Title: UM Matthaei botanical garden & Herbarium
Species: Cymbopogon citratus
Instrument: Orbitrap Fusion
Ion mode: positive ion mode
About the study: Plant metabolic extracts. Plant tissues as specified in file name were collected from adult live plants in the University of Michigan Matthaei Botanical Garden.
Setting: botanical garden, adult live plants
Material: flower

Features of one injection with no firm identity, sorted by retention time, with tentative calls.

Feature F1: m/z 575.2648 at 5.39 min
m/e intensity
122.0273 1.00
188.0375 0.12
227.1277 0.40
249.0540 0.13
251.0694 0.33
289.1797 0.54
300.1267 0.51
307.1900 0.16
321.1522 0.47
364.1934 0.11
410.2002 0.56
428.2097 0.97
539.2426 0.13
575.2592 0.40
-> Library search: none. No formula scored well. Neutral losses: 2 H2O to 539.2426.

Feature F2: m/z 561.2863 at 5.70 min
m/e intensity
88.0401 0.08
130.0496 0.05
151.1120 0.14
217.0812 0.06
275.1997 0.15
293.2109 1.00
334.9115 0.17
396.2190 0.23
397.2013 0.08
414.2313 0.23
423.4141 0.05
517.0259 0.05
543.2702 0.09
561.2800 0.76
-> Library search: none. No formula scored well. Small ions: 151.1120 C10H15O+, 130.0496 C5H8NO3+, 88.0401 C3H6NO2+.

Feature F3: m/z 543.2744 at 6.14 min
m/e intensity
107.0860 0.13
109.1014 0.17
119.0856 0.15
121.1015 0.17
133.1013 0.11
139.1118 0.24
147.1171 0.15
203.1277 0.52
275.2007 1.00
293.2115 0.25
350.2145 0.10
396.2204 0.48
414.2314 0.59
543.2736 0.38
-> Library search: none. Ranked ion formulas (unconfirmed): C26H43N2O8S+ 0.44; C27H44O9P+ 0.35. Neutral losses: C5H7NO3 to 414.2314. Small ions: 147.1171 C11H15+, 133.1013 C10H13+, 121.1015 C9H13+, 119.0856 C9H11+, 109.1014 C8H13+, 107.0860 C8H11+.

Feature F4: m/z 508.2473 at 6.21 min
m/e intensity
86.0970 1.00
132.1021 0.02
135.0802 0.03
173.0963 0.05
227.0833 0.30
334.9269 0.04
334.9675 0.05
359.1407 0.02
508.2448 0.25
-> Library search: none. Ranked ion formulas (unconfirmed): C26H39NO7P+ 0.09. Small ions: 86.0970 C5H12N+. Possible markers: 86.0970 (leucine or isoleucine immonium).

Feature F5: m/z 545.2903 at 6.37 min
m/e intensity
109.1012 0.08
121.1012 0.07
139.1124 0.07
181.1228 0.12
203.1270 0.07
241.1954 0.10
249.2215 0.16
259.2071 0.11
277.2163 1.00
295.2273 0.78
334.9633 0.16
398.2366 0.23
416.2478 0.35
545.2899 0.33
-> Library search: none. No formula scored well. Neutral losses: C5H7NO3 to 416.2478. Small ions: 139.1124 C9H15O+, 121.1012 C9H13+, 109.1012 C8H13+.

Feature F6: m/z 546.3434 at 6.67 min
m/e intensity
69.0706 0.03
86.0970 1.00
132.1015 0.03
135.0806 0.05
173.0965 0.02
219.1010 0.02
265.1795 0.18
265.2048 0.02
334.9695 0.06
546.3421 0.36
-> Ion formula probably C31H48NO7+.
Peaks: 86.0970 C5H12N+; 135.0806 C9H11O+; 265.1795 C16H25O3+; 546.3421 C31H48NO7+ precursor

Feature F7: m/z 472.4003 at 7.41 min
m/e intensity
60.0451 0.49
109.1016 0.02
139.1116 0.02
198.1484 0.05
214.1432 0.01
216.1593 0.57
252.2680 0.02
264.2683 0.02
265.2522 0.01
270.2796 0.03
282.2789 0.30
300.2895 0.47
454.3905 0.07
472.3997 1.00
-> Tentatively the lipid Cer 27:1;O4 (C27H53NO5, [M+H]+).
Peaks: 60.0451 C2H6NO+; 198.1484 C11H20NO2+; 216.1593 C11H22NO3+; 270.2796 C17H36NO+; 282.2789 C18H36NO+; 300.2895 C18H38NO2+; 454.3905 C27H52NO4+; 472.3997 C27H54NO5+ precursor

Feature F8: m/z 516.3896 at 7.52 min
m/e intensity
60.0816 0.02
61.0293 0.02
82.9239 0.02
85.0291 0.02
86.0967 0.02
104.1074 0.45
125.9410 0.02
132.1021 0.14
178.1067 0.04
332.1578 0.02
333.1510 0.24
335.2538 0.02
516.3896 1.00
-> Tentatively LDGCC 18:1, CCCCCCCCC=CCCCCCCCC(=O)OCC(O)COC(OCC[N+](C)(C)C)C(=O)[O-] or a related isomer (C28H53NO7, [M+H]+).
Peaks: 60.0816 C3H10N+; 61.0293 C2H5O2+; 85.0291 C4H5O2+; 86.0967 C5H12N+; 104.1074 C5H14NO+; 132.1021 C6H14NO2+; 178.1067 C7H16NO4+; 516.3896 C28H54NO7+ precursor
Ranked candidates for C28H53NO7 [M+H]+: LDGCC 18:1, CCCCCCCCC=CCCCCCCCC(=O)OCC(O)COC(OCC[N+](C)(C)C)C(=O)[O-] 0.60; something else 0.40
